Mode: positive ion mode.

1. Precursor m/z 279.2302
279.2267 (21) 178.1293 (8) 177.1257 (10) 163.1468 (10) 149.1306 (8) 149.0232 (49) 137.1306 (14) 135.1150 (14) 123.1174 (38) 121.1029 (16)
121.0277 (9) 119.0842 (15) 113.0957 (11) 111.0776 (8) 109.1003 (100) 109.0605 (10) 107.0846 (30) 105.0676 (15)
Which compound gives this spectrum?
Tentative composition C18H31O2+. The call may need more than this one scan. (p = 0.83). tR 8.9 min. CE 20.
Annotated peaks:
  107.0846: C8H11+ (C10H20O2 lost)
  109.1003: C8H13+ (C10H18O2 lost)
  113.0957: C7H13O+ (C11H18O lost)
  119.0842: C9H11+ (C9H20O2 lost)
  149.1306: C11H17+ (C7H14O2 lost)
  163.1468: C12H19+ (C6H12O2 lost)
  177.1257: C12H17O+ (C6H14O lost)

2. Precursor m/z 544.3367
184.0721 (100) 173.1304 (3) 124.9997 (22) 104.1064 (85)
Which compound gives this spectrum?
Probably LPC 20:4, C28H50NO7P, as [M+H]+. (p = 0.90). tR 8.9 min. CE 41.
Annotated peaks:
  104.1064: C5H14NO+
  124.9997: C2H6O4P+
  184.0721: C5H15NO4P+

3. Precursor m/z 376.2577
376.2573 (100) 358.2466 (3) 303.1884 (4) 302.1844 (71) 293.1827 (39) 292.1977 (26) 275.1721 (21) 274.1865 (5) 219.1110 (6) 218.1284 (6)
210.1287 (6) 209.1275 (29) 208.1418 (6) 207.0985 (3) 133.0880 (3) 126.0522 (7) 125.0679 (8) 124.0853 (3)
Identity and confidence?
Tentative composition C21H34N3O3+. This scan alone may not settle the call. tR 8.9 min. CE 28.

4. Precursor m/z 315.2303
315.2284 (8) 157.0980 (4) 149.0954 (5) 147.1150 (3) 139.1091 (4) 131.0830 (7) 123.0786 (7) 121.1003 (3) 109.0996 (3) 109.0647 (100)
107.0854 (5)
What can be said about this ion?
[M+H]+ of C21H30O2; best candidate, uncertain: progesterone, CC(=O)C1CCC2C3CCC4=CC(=O)CCC4(C)C3CCC12C. Class: Steroids and steroid derivatives. (p = 0.57). tR 8.9 min. CE 23.
Annotated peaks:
  107.0854: C8H11+
  109.0647: C7H9O+
  149.0954: C10H13O+ (C11H18O lost)
  315.2284: C21H31O2+ (precursor)
Chance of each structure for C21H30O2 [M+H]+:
  progesterone, CC(=O)C1CCC2C3CCC4=CC(=O)CCC4(C)C3CCC12C: 0.57
  C=C1CCC(O)CC1=CC=C1CCCC2(C)C(C(C)=O)CCC12: 0.08
  CC(=O)C1CCC2C1CCC1(C)C2CCC2=CC(=O)CCC21C: 0.07
  CC(C)C12CCC3C(CCC4=CC(=O)CCC43C)C1CCC2=O: 0.04
  other: 0.24

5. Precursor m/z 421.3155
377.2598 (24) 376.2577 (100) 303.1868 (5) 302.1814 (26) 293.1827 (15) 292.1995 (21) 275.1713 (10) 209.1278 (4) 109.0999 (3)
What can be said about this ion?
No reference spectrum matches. Formula candidates: C23H41N4O3+ (41% of fragment height). Losses from the precursor: C2H7N to 376.2577. tR 8.9 min. CE 31.

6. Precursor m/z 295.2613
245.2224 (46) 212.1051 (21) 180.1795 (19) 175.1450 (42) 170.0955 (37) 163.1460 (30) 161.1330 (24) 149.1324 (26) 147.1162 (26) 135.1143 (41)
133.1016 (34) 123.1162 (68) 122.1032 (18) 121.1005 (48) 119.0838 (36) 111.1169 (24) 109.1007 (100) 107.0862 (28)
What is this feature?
The ion is C19H35O2+. This scan alone may not settle the call. tR 8.9 min. CE 21.

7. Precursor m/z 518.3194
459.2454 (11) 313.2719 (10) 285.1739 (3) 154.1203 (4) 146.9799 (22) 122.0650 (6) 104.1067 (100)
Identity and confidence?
Probably LPC 16:0, C24H50NO7P, as [M+Na]+. (p = 0.88). tR 8.9 min. CE 39.
Annotated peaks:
  104.1067: C5H14NO+
  313.2719: C19H37O3+
  459.2454: C21H41NaO7P+ (C3H9N lost)

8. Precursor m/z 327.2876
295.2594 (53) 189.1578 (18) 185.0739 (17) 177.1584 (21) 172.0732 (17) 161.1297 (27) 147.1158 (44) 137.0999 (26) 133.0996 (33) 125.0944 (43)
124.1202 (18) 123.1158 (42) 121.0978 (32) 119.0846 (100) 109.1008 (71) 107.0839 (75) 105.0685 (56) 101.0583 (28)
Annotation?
Tentative composition C20H39O3+. (p = 0.78). tR 8.9 min. CE 24.
Annotated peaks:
  101.0583: C5H9O2+
  105.0685: C8H9+
  107.0839: C8H11+
  109.1008: C8H13+
  119.0846: C9H11+
  123.1158: C9H15+
  125.0944: C8H13O+
  133.0996: C10H13+ (C10H26O3 lost)
  147.1158: C11H15+ (C9H24O3 lost)

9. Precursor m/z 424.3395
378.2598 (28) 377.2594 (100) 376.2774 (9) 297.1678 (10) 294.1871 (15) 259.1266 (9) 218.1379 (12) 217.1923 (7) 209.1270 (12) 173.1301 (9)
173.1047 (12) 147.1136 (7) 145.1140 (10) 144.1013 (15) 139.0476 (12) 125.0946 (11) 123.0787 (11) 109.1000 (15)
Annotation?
Tentative composition C25H46NO4+. Some main peaks are unassigned, so the spectrum may be mixed. tR 9.0 min. CE 31.

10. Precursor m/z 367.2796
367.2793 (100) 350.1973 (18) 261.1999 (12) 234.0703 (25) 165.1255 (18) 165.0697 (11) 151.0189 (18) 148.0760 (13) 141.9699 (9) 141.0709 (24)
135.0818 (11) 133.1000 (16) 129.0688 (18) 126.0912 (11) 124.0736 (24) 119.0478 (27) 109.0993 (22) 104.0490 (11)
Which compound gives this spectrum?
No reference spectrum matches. No formula scored well. Small ions: 165.0697 C13H9+, 133.1000 C10H13+, 129.0688 C10H9+, 126.0912 C7H12NO+, 104.0490 C7H6N+. tR 9.0 min. CE 27.

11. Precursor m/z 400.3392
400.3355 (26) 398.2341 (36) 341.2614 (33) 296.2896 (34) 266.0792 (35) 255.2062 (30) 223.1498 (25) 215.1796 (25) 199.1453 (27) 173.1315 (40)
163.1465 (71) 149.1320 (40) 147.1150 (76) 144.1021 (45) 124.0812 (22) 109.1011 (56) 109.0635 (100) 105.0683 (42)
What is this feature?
Tentative composition C23H46NO4+. This scan alone may not settle the call. tR 9.0 min. CE 30.

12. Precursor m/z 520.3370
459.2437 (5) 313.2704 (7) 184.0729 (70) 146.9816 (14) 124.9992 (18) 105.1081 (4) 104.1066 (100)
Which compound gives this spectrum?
Likely formula C26H50NO7P ([M+H]+, ion C26H51NO7P+). Class: Glycerophospholipids. (p = 0.86). tR 9.0 min. CE 39.
Annotated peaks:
  104.1066: C5H14NO+
  124.9992: C2H6O4P+
  184.0729: C5H15NO4P+
  313.2704: C19H37O3+

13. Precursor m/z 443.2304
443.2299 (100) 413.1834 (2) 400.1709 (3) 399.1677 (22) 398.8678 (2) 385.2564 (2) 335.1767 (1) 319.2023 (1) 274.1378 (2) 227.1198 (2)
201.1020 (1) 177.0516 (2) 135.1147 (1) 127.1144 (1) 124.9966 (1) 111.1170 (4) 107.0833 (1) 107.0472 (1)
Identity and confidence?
The ion is C28H31N2O3+. This scan alone may not settle the call. (p = 0.98). tR 9.0 min. CE 33.
Annotated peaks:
  111.1170: C8H15+
  124.9966: C4HN2O3+
  201.1020: C12H13N2O+
  319.2023: C23H27O+ (C5H4N2O2 lost)
  335.1767: C26H23+ (C2H8N2O3 lost)
  399.1677: C25H23N2O3+ (C3H8 lost)
  413.1834: C26H25N2O3+ (C2H6 lost)
  443.2299: C28H31N2O3+ (precursor)

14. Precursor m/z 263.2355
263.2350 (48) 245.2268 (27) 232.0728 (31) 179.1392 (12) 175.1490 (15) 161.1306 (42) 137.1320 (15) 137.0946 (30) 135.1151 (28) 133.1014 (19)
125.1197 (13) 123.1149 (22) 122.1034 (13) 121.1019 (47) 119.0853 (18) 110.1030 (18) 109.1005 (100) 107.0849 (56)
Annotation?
A weak lead: FA 18:2, C18H32O2, [M+H-H2O]+. This scan alone may not settle the call. (p = 0.68). tR 9.0 min. CE 19.
Annotated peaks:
  107.0849: C8H11+ (C10H20O lost)
  109.1005: C8H13+ (C10H18O lost)
  119.0853: C9H11+ (C9H20O lost)
  135.1151: C10H15+ (C8H16O lost)
  137.0946: C9H13O+ (C9H18 lost)
  137.1320: C10H17+ (C8H14O lost)
  161.1306: C12H17+ (C6H14O lost)
  263.2350: C18H31O+ (precursor)

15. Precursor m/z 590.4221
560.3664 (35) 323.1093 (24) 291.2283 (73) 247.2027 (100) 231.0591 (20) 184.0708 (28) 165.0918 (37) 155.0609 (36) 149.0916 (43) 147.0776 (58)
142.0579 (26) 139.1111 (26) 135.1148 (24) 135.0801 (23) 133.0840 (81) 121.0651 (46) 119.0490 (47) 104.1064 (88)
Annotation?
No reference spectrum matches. No formula scored well. Small ions: 139.1111 C9H15O+, 135.0801 C9H11O+, 104.1064 C5H14NO+. Possible markers: 104.1064 (choline). tR 9.0 min. CE 45.

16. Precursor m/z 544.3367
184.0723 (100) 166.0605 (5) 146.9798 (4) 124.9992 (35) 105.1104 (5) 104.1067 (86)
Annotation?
Probably LPC 20:4, C28H50NO7P, as [M+H]+. (p = 0.78). tR 9.1 min. CE 41.
Annotated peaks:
  104.1067: C5H14NO+
  124.9992: C2H6O4P+
  184.0723: C5H15NO4P+

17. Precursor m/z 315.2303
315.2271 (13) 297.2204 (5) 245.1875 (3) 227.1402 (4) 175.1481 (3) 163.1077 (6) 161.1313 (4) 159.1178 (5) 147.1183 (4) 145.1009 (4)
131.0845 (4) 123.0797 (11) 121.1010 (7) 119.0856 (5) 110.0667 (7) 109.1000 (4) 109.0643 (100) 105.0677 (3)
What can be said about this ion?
[M+H]+ of C21H30O2; best candidate, uncertain: progesterone, CC(=O)C1CCC2C3CCC4=CC(=O)CCC4(C)C3CCC12C. Class: Steroids and steroid derivatives. (p = 0.58). tR 9.1 min. CE 23.
Annotated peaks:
  109.0643: C7H9O+
  109.1000: C8H13+
  119.0856: C9H11+ (C12H20O2 lost)
  121.1010: C9H13+ (C12H18O2 lost)
  123.0797: C8H11O+ (C13H20O lost)
  145.1009: C11H13+ (C10H18O2 lost)
  297.2204: C21H29O+ (H2O lost)
  315.2271: C21H31O2+ (precursor)
Chance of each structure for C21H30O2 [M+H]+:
  progesterone, CC(=O)C1CCC2C3CCC4=CC(=O)CCC4(C)C3CCC12C: 0.58
  C=C1CCC(O)CC1=CC=C1CCCC2(C)C(C(C)=O)CCC12: 0.08
  CC(=O)C1CCC2C1CCC1(C)C2CCC2=CC(=O)CCC21C: 0.07
  CC(C)C12CCC3C(CCC4=CC(=O)CCC43C)C1CCC2=O: 0.04
  other: 0.23

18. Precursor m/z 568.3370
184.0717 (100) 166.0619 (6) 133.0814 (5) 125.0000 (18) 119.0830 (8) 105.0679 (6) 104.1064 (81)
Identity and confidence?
Likely formula C30H50NO7P ([M+H]+, ion C30H51NO7P+). Class: Glycerophospholipids. (p = 0.84). tR 9.1 min. CE 43.
Annotated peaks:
  104.1064: C5H14NO+
  125.0000: C2H6O4P+
  166.0619: C5H13NO3P+
  184.0717: C5H15NO4P+

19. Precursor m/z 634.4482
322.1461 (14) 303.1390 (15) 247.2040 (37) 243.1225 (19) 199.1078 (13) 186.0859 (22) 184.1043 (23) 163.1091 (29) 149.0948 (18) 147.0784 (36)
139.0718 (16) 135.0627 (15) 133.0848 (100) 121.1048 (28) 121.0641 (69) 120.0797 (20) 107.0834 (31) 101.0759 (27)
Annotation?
The ion is C33H64NO10+. This scan alone may not settle the call. tR 9.1 min. CE 48.

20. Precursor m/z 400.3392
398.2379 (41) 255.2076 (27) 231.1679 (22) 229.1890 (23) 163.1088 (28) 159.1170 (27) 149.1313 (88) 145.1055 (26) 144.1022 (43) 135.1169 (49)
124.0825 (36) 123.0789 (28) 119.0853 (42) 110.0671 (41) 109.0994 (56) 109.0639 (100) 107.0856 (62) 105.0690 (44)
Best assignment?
Tentative composition C23H46NO4+. This scan alone may not settle the call. tR 9.1 min. CE 30.

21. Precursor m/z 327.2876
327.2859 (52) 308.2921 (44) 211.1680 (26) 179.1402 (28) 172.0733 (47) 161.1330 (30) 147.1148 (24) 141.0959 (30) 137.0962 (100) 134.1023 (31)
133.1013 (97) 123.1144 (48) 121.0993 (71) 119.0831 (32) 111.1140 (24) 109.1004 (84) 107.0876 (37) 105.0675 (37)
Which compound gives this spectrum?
Tentative composition C20H39O3+. This scan alone may not settle the call. Some main peaks are unassigned, so the spectrum may be mixed. tR 9.1 min. CE 24.

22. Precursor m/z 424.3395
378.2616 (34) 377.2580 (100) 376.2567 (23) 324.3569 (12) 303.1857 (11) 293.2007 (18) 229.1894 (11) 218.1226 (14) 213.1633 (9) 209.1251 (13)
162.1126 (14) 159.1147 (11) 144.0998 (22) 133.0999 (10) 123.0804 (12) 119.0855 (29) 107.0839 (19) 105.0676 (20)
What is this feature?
Tentative composition C25H46NO4+. Some main peaks are unassigned, so the spectrum may be mixed. tR 9.1 min. CE 31.

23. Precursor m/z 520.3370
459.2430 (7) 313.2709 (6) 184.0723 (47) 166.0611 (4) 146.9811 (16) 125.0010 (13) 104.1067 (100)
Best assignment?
Likely formula C26H50NO7P ([M+H]+, ion C26H51NO7P+). Class: Glycerophospholipids. (p = 0.86). tR 9.2 min. CE 39.
Annotated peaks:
  104.1067: C5H14NO+
  184.0723: C5H15NO4P+
  313.2709: C19H37O3+

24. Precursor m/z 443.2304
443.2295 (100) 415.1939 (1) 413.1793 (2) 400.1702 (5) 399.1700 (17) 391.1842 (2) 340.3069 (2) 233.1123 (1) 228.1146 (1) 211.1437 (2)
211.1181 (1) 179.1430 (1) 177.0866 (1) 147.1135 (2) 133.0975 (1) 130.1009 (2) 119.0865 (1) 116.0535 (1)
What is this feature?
Tentative composition C28H31N2O3+. The call may need more than this one scan. tR 9.2 min. CE 33.

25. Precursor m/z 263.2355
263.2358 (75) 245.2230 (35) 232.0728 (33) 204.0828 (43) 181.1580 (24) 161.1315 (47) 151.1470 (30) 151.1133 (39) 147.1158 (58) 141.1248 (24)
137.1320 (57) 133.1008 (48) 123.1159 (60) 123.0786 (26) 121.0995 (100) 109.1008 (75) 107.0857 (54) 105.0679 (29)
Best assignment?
A weak lead: FA 18:2, C18H32O2, [M+H-H2O]+. (p = 0.68). tR 9.2 min. CE 19.
Annotated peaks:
  107.0857: C8H11+ (C10H20O lost)
  109.1008: C8H13+ (C10H18O lost)
  121.0995: C9H13+ (C9H18O lost)
  123.1159: C9H15+ (C9H16O lost)
  133.1008: C10H13+ (C8H18O lost)
  137.1320: C10H17+ (C8H14O lost)
  147.1158: C11H15+ (C7H16O lost)
  151.1470: C11H19+ (C7H12O lost)
  161.1315: C12H17+ (C6H14O lost)
  181.1580: C12H21O+ (C6H10 lost)
  263.2358: C18H31O+ (precursor)

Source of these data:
Organism or sample type: Homo sapiens
MS platform: Agilent 6550 QTOF
Clinical group: unexplained infertility
Material: follicular fluid
Method: RPLC positive mode
Sample: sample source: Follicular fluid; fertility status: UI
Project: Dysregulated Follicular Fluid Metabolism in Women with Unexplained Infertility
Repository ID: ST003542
